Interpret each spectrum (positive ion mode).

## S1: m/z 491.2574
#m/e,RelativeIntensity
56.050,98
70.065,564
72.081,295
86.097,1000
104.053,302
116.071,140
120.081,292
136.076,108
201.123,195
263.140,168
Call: Tentative formulas, best first: C26H39N2O5S+ (96% of fragment height). By mass alone: 116.071 C5H10NO2+, 86.097 C5H12N+, 72.081 C4H10N+, 70.065 C4H8N+, 56.050 C3H6N+. Retention 160 s.

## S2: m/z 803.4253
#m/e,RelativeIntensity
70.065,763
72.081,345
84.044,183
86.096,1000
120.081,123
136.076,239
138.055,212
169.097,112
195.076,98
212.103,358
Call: By mass alone: 86.096 C5H12N+, 84.044 C4H6NO+, 72.081 C4H10N+, 70.065 C4H8N+. Retention 132 s.

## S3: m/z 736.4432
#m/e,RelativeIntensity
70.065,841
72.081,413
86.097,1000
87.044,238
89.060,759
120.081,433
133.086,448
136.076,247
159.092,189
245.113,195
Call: By mass alone: 89.060 C4H9O2+, 87.044 C4H7O2+, 86.097 C5H12N+, 72.081 C4H10N+, 70.065 C4H8N+. Retention 159 s.

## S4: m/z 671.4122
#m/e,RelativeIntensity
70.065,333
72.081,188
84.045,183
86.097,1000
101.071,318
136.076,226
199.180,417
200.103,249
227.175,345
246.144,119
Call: By mass alone: 101.071 C4H9N2O+, 86.097 C5H12N+, 84.045 C4H6NO+, 72.081 C4H10N+, 70.065 C4H8N+. Retention 143 s.

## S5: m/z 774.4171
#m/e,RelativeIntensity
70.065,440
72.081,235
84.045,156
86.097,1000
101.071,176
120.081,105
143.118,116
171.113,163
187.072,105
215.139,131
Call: By mass alone: 101.071 C4H9N2O+, 86.097 C5H12N+, 84.045 C4H6NO+, 72.081 C4H10N+, 70.065 C4H8N+. Retention 156 s.

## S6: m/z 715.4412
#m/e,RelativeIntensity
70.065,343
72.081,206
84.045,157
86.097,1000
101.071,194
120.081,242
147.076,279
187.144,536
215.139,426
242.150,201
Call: By mass alone: 101.071 C4H9N2O+, 86.097 C5H12N+, 84.045 C4H6NO+, 72.081 C4H10N+, 70.065 C4H8N+. Retention 159 s.

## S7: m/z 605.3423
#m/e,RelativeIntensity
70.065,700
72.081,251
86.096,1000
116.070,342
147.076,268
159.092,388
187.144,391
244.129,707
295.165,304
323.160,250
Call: Ion C27H49N4O11+, likely [M+H]+ of C27H48N4O11; structure open. A better scan would help confirm this. (p = 0.83). Retention 139 s.
Peaks: 323.160 C16H23N2O5+; 295.165 C15H23N2O4+; 244.129 C10H18N3O4+; 187.144 C9H19N2O2+; 159.092 C10H11N2+; 147.076 C5H11N2O3+; 116.070 C5H10NO2+; 86.096 C5H12N+; 72.081 C4H10N+; 70.065 C4H8N+

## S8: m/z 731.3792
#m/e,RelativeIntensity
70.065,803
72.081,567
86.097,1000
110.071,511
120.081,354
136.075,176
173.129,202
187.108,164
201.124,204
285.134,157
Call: By mass alone: 86.097 C5H12N+, 72.081 C4H10N+, 70.065 C4H8N+. Retention 148 s.

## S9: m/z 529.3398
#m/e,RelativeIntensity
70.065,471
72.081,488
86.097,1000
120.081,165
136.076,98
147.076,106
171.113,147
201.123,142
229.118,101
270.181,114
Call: By mass alone: 86.097 C5H12N+, 72.081 C4H10N+, 70.065 C4H8N+. Retention 140 s.

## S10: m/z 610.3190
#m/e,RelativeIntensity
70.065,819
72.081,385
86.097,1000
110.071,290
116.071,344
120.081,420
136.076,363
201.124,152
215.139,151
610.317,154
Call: By mass alone: 116.071 C5H10NO2+, 86.097 C5H12N+, 72.081 C4H10N+, 70.065 C4H8N+. Retention 142 s.

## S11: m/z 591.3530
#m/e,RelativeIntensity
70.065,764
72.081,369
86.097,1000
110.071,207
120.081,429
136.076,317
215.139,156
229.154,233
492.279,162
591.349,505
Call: By mass alone: 86.097 C5H12N+, 72.081 C4H10N+, 70.065 C4H8N+. Retention 165 s.

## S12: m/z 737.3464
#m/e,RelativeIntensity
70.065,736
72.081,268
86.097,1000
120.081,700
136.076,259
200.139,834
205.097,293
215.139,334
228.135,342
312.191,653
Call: By mass alone: 86.097 C5H12N+, 72.081 C4H10N+, 70.065 C4H8N+. Retention 145 s.

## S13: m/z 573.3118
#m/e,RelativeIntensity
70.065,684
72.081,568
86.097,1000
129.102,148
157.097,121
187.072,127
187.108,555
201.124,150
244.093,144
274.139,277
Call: Tentative composition C26H45N4O10+. This ion alone may not settle the call. (p = 0.73). Retention 140 s.
Peaks: 274.139 C11H20N3O5+; 244.093 C9H14N3O5+; 201.124 C9H17N2O3+; 187.108 C8H15N2O3+; 187.072 C7H11N2O4+; 157.097 C7H13N2O2+; 129.102 C6H13N2O+; 86.097 C5H12N+; 72.081 C4H10N+; 70.065 C4H8N+

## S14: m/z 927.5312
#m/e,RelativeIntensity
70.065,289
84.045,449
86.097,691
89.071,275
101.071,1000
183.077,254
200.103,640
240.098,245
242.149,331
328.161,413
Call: By mass alone: 101.071 C4H9N2O+, 89.071 C3H9N2O+, 86.097 C5H12N+, 84.045 C4H6NO+, 70.065 C4H8N+. Retention 150 s.

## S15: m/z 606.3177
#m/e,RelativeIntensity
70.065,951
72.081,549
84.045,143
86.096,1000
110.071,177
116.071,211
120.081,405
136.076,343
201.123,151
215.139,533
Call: By mass alone: 116.071 C5H10NO2+, 86.096 C5H12N+, 84.045 C4H6NO+, 72.081 C4H10N+, 70.065 C4H8N+. Retention 132 s.

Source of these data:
Organism: Mus musculus
Acquired on: Q Exactive
Material: feces
Strain: C57BL/6N
Method: C18 UHPLC, Q Exactive, positive mode
Dataset: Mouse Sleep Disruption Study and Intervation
Keywords: Sleep Disruption
